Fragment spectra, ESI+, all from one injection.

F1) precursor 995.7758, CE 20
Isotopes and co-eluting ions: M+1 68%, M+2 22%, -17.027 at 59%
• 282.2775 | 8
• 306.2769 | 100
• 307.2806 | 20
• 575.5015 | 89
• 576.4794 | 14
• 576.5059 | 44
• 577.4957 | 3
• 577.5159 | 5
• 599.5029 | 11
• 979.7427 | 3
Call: Composition C57H108N2O9P+; not identified further. Class: Glycerophospholipids. Retention time: 356 s.

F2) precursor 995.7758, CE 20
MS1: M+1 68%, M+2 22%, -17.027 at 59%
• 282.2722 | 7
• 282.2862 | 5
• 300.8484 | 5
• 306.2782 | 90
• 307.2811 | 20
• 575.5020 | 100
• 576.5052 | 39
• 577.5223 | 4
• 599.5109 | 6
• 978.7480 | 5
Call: Likely formula C57H104NO9P ([M+NH4]+, ion C57H108N2O9P+). Class: Glycerophospholipids. Retention time: 355 s.
Structure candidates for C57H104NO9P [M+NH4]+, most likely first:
- CCCCCC=CCC=CCCCCCCCC(=O)NCCOP(=O)(O)OCC(COC(=O)CCCCCCCCCCCCCCC)OC(=O)CCCCCCCC=CCC=CCCCCC, p=0.30
- CCCCCC=CCC=CCCCCCCCC(=O)NCCOP(=O)(O)OCC(COC(=O)CCCCCCCC=CCC=CCCCCC)OC(=O)CCCCCCCCCCCCCCC, p=0.23
- something else, p=0.47

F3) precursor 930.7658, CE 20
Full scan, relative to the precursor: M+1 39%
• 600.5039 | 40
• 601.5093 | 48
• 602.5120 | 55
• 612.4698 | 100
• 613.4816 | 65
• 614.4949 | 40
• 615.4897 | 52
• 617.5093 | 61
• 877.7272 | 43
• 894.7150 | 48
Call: Tentative composition C57H104NO8+. A better scan would help confirm this. Retention time: 361 s.

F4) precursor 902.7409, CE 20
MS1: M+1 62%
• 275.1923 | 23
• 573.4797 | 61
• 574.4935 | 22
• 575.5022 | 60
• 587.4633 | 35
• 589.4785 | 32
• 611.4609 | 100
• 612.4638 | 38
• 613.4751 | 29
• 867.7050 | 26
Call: Composition C55H100NO8+; not identified further. A better scan would help confirm this. Retention time: 355 s.

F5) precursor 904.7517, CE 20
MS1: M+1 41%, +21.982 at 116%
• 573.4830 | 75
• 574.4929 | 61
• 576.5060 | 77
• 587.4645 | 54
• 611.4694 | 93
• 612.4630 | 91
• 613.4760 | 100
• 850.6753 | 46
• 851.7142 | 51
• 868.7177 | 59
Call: Tentative composition C55H100NO8+. The selected precursor is its M+2 isotope peak. Retention time: 355 s.

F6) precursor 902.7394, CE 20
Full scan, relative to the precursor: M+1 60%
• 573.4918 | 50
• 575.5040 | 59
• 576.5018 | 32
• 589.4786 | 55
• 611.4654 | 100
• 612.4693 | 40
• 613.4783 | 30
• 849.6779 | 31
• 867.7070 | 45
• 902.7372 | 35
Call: Composition C55H100NO8+; not identified further. A better scan would help confirm this. Retention time: 354 s.

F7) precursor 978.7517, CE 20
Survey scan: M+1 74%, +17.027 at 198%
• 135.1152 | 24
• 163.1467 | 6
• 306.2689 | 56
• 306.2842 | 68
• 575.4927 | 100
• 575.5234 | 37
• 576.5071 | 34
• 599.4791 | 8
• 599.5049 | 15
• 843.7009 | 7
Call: Tentative composition C57H105NO9P+. Another ion of the same compound would help confirm this. Retention time: 358 s.

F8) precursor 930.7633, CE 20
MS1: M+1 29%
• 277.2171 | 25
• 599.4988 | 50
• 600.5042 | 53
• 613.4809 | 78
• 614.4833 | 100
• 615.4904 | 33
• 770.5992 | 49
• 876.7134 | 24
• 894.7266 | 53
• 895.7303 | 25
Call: Composition C57H102NO8+; not identified further. The selected precursor is its M+2 isotope peak. Retention time: 355 s.

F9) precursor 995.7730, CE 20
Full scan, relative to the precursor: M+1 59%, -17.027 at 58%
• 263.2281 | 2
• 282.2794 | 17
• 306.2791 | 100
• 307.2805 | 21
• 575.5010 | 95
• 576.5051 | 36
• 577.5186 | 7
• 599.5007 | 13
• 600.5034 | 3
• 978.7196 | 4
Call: Fragments: 306.2791 C20H36NO+, 282.2794 C18H36NO+. Likely formula C57H104NO9P ([M+NH4]+, ion C57H108N2O9P+). Class: Glycerophospholipids. Retention time: 354 s.
Structure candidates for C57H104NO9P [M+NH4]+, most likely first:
- CCCCCC=CCC=CCCCCCCCC(=O)NCCOP(=O)(O)OCC(COC(=O)CCCCCCCCCCCCCCC)OC(=O)CCCCCCCC=CCC=CCCCCC, p=0.30
- CCCCCC=CCC=CCCCCCCCC(=O)NCCOP(=O)(O)OCC(COC(=O)CCCCCCCC=CCC=CCCCCC)OC(=O)CCCCCCCCCCCCCCC, p=0.23
- something else, p=0.47

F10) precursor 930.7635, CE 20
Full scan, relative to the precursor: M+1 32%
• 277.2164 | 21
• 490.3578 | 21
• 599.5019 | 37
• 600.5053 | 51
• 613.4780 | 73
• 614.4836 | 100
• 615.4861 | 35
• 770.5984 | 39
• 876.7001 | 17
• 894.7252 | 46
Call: Composition C57H102NO8+; not identified further. The selected precursor is its M+2 isotope peak. Retention time: 354 s.

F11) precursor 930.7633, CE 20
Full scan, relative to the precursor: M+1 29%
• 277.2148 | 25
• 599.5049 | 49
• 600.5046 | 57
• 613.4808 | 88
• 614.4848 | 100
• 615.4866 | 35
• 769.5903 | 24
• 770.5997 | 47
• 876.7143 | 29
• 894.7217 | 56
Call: Composition C57H102NO8+; not identified further. Class: Glycerolipids. The selected precursor is its M+2 isotope peak. Retention time: 356 s.

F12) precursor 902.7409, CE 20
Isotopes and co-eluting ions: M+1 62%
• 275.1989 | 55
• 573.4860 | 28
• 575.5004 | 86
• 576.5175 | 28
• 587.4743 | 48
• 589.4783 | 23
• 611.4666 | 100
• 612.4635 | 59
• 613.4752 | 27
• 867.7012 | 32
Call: Assigned ions: 576.5175 C33H70NO6+, 575.5004 C37H67O4+, 573.4860 C37H65O4+, 275.1989 C18H27O2+. Tentative composition C55H100NO8+. Retention time: 356 s.

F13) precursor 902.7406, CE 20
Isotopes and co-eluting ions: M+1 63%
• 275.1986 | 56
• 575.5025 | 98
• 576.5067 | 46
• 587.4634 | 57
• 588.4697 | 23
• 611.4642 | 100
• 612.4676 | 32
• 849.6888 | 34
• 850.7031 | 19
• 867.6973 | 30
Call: Composition C55H100NO8+; not identified further. Retention time: 361 s.

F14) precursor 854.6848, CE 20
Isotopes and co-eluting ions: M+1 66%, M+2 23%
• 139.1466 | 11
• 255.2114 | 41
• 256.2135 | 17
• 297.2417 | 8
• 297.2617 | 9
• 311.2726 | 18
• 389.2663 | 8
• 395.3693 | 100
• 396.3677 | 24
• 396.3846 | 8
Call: [M+NH4]+ of C53H88O7; a weak lead is CCCCCCC=CCC=CCCCCCCCC(=O)OCC1OC(OC2CCC3(C)C(=CCC4C3CCC3(C)C(C(C)C=CC(C)C(C)C)CCC43)C2)C(O)C(O)C1O or something close to it. Class: Steroids and steroid derivatives. Retention time: 361 s.
Structure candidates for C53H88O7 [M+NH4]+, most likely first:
- C=C(C)C(CC)CCC(C)C1CCC2C3CC=C4CC(OC5OC(COC(=O)CCCCCCCC=CCC=CCCCCC)C(O)C(O)C5O)CCC4(C)C3CCC12C, p=0.10
- CCCCCCC=CCC=CCCCCCCCC(=O)OCC1OC(OC2CCC3(C)C(=CCC4C3CCC3(C)C(C(C)C=CC(C)C(C)C)CCC43)C2)C(O)C(O)C1O, p=0.06
- something else, p=0.84

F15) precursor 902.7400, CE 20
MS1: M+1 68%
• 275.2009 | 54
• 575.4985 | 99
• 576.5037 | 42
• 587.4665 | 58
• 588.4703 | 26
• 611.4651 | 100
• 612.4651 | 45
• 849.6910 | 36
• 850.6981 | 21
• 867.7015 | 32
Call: Composition C55H100NO8+; not identified further. A better scan would help confirm this. Retention time: 360 s.

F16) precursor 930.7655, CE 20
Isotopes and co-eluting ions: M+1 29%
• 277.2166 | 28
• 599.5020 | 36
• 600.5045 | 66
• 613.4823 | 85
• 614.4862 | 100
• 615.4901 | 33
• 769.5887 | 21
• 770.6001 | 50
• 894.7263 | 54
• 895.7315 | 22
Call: Composition C57H102NO8+; not identified further. Class: Glycerolipids. The selected precursor is its M+2 isotope peak. Retention time: 357 s.

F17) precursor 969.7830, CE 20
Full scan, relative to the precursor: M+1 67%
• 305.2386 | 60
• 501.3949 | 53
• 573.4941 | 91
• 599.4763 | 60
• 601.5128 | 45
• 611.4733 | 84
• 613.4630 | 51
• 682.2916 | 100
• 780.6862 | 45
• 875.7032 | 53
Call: Composition C59H105N2O8+; not identified further. Another ion of the same compound would help confirm this. Retention time: 358 s.

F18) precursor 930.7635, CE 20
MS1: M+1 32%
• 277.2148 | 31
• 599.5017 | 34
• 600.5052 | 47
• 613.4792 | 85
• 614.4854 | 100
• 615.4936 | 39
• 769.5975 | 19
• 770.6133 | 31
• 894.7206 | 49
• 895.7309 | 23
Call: Composition C57H102NO8+; not identified further. Class: Glycerolipids. The selected precursor is its M+2 isotope peak. Retention time: 353 s.

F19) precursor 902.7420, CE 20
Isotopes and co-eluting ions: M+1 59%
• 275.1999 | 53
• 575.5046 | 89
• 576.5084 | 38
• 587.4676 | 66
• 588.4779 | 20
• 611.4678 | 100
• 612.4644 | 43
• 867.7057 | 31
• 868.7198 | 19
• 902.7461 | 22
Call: Composition C55H100NO8+; not identified further. Class: Glycerolipids. Retention time: 357 s.

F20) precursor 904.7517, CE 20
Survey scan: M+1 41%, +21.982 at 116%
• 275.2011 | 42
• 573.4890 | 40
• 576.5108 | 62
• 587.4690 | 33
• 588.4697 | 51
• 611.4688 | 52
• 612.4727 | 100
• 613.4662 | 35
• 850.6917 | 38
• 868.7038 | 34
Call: Tentative composition C55H100NO8+. The selected precursor is its M+2 isotope peak. Retention time: 356 s.

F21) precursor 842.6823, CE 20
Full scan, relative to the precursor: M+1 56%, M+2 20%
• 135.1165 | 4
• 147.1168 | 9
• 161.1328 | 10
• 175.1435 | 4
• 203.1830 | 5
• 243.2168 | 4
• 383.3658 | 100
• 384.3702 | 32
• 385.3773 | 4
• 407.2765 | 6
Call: Fragments with one fitting formula: 161.1328 C12H17+, 147.1168 C11H15+. Retention time: 362 s.

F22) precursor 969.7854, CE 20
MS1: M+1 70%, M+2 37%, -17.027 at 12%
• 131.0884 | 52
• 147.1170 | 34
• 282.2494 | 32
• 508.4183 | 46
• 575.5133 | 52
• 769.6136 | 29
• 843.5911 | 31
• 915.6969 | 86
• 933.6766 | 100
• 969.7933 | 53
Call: Tentative composition C59H105N2O8+. Another ion of the same compound would help confirm this. Retention time: 360 s.

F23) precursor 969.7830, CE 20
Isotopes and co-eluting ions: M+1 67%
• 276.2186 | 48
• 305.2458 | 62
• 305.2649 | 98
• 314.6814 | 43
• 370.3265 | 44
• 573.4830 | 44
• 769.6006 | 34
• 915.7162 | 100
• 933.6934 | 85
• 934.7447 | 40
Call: Composition C59H105N2O8+; not identified further. Another ion of the same compound would help confirm this. Retention time: 357 s.

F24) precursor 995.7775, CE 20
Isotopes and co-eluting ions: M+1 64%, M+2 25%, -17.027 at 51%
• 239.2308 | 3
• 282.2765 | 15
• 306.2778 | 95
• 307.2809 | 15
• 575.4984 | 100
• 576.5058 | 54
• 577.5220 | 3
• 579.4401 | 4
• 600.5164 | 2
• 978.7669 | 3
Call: Likely formula C57H104NO9P ([M+NH4]+, ion C57H108N2O9P+). Class: Glycerophospholipids. Retention time: 357 s.
Structure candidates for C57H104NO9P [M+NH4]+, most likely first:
- CCCCCC=CCC=CCCCCCCCC(=O)NCCOP(=O)(O)OCC(COC(=O)CCCCCCCCCCCCCCC)OC(=O)CCCCCCCC=CCC=CCCCCC, p=0.30
- CCCCCC=CCC=CCCCCCCCC(=O)NCCOP(=O)(O)OCC(COC(=O)CCCCCCCC=CCC=CCCCCC)OC(=O)CCCCCCCCCCCCCCC, p=0.23
- something else, p=0.47

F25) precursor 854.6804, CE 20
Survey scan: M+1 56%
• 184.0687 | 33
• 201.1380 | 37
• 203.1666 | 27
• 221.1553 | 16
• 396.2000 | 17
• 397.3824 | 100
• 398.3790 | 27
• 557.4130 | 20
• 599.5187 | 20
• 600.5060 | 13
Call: Tentative composition C53H92NO7+. A better scan would help confirm this. Retention time: 356 s.

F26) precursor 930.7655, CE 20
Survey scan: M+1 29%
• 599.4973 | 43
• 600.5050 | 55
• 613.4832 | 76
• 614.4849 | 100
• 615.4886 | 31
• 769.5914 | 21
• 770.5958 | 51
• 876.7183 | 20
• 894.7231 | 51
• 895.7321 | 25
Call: Composition C57H102NO8+; not identified further. The selected precursor is its M+2 isotope peak. Retention time: 358 s.

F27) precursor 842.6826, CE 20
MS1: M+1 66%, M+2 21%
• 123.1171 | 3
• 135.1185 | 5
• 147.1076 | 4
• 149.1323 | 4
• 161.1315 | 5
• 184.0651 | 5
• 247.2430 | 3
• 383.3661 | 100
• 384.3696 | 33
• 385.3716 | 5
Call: Main product ions: 383.3661 C28H47+, 161.1315 C12H17+, 149.1323 C11H17+. [M+NH4]+ of C52H88O7; a weak lead is CCCCCC=CCC=CCCCCCCCC(=O)OCC1OC(OC2CCC3(C)C(=CCC4C3CCC3(C)C(C(C)CCC(C)C(C)C)CCC43)C2)C(O)C(O)C1O or something close to it. Class: Steroids and steroid derivatives. Retention time: 359 s.
Structure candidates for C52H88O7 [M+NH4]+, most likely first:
- CCCCCC=CCC=CCCCCCCCC(=O)OCC1OC(OC2CCC3(C)C(=CCC4C3CCC3(C)C(C(C)CCC(C)C(C)C)CCC43)C2)C(O)C(O)C1O, p=0.52
- something else, p=0.48

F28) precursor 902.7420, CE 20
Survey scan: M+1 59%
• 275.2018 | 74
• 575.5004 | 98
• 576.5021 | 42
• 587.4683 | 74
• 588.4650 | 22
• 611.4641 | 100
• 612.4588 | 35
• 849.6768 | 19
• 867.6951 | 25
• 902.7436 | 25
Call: Fragments: 587.4683 C37H63O5+, 575.5004 C37H67O4+. Composition C55H100NO8+; not identified further. Class: Glycerolipids. Retention time: 358 s.

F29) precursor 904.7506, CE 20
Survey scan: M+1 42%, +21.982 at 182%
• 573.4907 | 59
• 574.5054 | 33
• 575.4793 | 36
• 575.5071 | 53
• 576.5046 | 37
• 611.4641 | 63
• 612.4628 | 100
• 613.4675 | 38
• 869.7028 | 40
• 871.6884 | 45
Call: Composition C55H100NO8+; not identified further. Class: Glycerolipids. The selected precursor is its M+2 isotope peak. Retention time: 353 s.

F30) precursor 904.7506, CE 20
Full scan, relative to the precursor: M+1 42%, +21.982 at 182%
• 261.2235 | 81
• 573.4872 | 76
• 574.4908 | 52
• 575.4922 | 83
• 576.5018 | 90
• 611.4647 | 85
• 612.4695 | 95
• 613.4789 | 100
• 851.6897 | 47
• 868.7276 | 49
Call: Composition C55H100NO8+; not identified further. Class: Glycerolipids. The selected precursor is its M+2 isotope peak. Retention time: 354 s.

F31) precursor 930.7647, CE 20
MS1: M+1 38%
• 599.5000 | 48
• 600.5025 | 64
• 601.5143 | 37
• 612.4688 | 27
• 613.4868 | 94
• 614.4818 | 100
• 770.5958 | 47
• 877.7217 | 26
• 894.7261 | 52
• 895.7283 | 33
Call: Composition C57H102NO8+; not identified further. Class: Glycerolipids. The selected precursor is its M+2 isotope peak. Retention time: 359 s.

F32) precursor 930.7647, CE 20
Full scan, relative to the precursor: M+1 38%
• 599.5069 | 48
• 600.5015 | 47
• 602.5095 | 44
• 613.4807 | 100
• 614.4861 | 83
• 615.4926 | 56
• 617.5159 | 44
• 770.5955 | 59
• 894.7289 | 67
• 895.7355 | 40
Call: Composition C57H102NO8+; not identified further. Class: Glycerolipids. The selected precursor is its M+2 isotope peak. Retention time: 360 s.

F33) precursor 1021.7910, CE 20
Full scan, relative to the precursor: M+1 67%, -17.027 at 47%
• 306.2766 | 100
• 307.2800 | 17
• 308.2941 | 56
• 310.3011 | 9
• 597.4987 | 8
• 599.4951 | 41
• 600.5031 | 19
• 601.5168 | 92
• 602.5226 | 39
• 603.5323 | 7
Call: Likely formula C59H106NO9P ([M+NH4]+, ion C59H110N2O9P+). Retention time: 360 s.
Structure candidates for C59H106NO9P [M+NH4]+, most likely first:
- CCCCCC=CCC=CCCCCCCCC(=O)NCCOP(=O)(O)OCC(COC(=O)CCCCCCCC=CCCCCCCCC)OC(=O)CCCCCCCC=CCC=CCCCCC, p=0.18
- something else, p=0.82

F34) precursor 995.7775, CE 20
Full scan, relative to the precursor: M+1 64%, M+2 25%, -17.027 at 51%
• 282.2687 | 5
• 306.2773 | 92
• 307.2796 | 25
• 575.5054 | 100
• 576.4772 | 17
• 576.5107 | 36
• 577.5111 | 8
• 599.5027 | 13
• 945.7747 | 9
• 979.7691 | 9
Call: Likely formula C57H104NO9P ([M+NH4]+, ion C57H108N2O9P+). Class: Glycerophospholipids. Retention time: 358 s.
Structure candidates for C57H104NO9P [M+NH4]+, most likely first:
- CCCCCC=CCC=CCCCCCCCC(=O)NCCOP(=O)(O)OCC(COC(=O)CCCCCCCCCCCCCCC)OC(=O)CCCCCCCC=CCC=CCCCCC, p=0.30
- CCCCCC=CCC=CCCCCCCCC(=O)NCCOP(=O)(O)OCC(COC(=O)CCCCCCCC=CCC=CCCCCC)OC(=O)CCCCCCCCCCCCCCC, p=0.23
- something else, p=0.47

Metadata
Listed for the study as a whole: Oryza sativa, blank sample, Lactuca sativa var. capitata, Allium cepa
MS platform: Waters Xevo G2 Q-Tof
This injection: organism: Glycine max; tissue: seed; cultivar: TK780; biomaterial provider: National BioResource Project
Data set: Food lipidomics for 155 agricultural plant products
